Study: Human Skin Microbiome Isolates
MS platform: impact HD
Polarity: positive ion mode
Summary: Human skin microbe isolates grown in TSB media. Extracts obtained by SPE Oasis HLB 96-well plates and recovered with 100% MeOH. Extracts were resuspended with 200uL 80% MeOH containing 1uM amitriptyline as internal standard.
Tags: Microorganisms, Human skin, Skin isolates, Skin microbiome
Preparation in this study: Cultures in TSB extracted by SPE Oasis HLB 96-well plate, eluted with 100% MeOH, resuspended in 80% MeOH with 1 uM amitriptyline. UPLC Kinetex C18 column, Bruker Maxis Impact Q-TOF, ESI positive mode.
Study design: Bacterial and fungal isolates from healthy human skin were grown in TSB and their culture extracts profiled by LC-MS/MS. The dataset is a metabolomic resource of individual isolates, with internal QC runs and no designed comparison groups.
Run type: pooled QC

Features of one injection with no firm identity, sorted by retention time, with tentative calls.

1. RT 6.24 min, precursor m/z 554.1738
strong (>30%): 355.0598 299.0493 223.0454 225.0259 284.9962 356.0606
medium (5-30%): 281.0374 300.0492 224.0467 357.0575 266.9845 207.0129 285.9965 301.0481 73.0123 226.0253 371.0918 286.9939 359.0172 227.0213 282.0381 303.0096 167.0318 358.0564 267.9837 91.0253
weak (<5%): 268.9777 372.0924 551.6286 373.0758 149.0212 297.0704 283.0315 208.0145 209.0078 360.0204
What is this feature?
Tentative composition C26H29ClN7O3S+. This ion alone may not settle the call.
Peak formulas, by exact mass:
227.0213 C9H8ClN2O3+
267.9837 C11H7ClNO3S+
268.9777 C10H6ClN2O3S+
300.0492 C16H13ClN2S+•
301.0481 C14H10ClN4O2+
303.0096 C13H8ClN4OS+
373.0758 C20H13N4O2S+

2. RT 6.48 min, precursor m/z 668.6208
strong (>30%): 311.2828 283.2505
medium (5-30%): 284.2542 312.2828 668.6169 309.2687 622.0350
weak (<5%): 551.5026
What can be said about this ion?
Tentative composition C41H82NO5+. This scan alone may not settle the call.
Peak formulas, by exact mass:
551.5026 C35H67O4+
668.6169 C41H82NO5+ precursor

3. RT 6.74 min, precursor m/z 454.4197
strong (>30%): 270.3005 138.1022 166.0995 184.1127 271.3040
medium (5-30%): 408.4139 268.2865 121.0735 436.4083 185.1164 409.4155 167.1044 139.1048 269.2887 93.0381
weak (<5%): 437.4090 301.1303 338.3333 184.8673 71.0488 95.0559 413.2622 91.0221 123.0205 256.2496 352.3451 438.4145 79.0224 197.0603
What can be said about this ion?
Mass differences fit H2O to 436.4083, CH2O2 to 408.4139. Fragments with one fitting formula: 138.1022 C7H12N3+. Formula: undetermined. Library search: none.

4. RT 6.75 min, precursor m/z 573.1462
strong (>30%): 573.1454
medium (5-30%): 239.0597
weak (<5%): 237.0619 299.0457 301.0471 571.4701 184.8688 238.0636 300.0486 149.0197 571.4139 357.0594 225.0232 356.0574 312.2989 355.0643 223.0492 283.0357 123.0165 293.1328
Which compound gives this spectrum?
Formula: undetermined. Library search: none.

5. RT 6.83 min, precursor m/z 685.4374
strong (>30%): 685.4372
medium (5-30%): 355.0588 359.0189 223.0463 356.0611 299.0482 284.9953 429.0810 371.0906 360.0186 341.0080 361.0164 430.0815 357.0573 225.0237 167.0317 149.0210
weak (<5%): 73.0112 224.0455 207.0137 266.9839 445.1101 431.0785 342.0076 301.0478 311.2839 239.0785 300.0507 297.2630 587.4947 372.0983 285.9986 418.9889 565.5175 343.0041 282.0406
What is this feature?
Tentative composition C42H63NaO4P+. This ion alone may not settle the call.

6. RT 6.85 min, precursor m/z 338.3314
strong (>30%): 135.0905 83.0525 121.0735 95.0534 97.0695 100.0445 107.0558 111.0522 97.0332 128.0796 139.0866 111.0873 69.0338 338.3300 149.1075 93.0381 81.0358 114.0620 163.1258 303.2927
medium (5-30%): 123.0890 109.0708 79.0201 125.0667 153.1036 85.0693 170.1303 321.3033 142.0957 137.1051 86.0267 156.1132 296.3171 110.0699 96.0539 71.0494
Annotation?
Mass differences fit NH3 to 321.3033, H2O + NH3 to 303.2927. Fragments with one fitting formula: 71.0494 C4H7O+, 69.0338 C4H5O+. Formula: undetermined. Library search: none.

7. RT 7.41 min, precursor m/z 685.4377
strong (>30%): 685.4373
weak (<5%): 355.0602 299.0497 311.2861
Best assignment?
Tentative composition C37H67O7P2+. This scan alone may not settle the call.

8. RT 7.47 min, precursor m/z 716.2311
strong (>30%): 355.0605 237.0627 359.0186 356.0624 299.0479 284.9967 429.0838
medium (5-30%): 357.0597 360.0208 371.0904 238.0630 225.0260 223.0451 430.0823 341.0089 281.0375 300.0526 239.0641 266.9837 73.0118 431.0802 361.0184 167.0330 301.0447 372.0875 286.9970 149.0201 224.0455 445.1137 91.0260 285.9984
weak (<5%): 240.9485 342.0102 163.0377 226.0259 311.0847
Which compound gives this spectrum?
Ranked ion formulas (unconfirmed): C33H38N3O15+, score 0.18. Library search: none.

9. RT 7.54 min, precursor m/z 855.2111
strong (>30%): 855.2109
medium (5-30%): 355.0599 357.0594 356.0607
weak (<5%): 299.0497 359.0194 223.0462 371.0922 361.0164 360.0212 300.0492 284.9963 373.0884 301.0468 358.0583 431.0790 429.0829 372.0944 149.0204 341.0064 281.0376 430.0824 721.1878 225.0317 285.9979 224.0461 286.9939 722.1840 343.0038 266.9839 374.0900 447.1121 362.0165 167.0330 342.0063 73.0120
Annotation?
Tentative composition C42H40NaO18+. This scan alone may not settle the call.
Peak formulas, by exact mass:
149.0204 C6H6NaO3+
167.0330 C8H7O4+
224.0461 C14H8O3+•
266.9839 C3H7O14+
301.0468 C17H10NaO4+
357.0594 C18H13O8+
361.0164 C14H10NaO10+
371.0922 C23H15O5+
373.0884 C17H18NaO8+
429.0829 C21H17O10+
431.0790 C15H20NaO13+
721.1878 C38H34NaO13+
855.2109 C42H40NaO18+ precursor

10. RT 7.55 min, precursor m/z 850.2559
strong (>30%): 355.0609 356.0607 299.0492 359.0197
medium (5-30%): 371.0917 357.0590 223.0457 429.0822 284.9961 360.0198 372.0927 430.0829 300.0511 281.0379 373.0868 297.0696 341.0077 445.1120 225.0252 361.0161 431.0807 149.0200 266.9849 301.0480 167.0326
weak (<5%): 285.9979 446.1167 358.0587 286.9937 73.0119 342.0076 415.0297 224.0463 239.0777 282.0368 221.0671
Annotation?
Tentative composition C42H44NO18+. This ion alone may not settle the call.
Peak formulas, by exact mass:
223.0457 C7H11O8+
284.9961 C6H7NO12+•
356.0607 C14H14NO10+
360.0198 C12H10NO12+
371.0917 C23H15O5+
429.0822 C21H17O10+
431.0807 C17H19O13+
445.1120 C22H21O10+

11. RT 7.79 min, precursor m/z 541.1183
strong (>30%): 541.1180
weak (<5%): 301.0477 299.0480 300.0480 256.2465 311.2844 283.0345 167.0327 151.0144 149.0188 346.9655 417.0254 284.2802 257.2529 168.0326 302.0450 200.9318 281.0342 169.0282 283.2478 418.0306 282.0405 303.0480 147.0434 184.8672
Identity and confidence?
Ranked ion formulas (unconfirmed): C17H26N4O14P+, score 0.12. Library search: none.

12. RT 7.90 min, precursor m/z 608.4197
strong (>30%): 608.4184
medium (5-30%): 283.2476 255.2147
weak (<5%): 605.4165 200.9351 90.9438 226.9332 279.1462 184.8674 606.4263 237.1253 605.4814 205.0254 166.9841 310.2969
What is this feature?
Tentative composition C31H64NO6P2+. This scan alone may not settle the call.

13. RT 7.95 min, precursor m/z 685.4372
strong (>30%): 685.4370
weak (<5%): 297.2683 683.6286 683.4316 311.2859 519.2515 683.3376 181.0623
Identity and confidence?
Ion formula C42H63NaO4P+; adduct and structure open. This ion alone may not settle the call.

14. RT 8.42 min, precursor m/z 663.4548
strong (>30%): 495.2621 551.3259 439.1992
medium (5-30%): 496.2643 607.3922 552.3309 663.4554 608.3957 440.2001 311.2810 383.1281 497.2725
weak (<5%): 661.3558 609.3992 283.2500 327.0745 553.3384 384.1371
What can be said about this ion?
Ion formula C42H64O4P+; adduct and structure open. This scan alone may not settle the call.

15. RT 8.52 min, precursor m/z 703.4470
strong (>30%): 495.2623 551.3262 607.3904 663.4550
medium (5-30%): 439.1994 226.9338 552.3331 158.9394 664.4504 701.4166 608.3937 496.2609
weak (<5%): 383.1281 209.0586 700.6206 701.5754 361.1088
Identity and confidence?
Tentative composition C42H65NaO5P+.
Peak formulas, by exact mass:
439.1994 C24H33NaO4P+
495.2623 C28H41NaO4P+
551.3262 C32H49NaO4P+
663.4550 C42H64O4P+ loss of HNaO
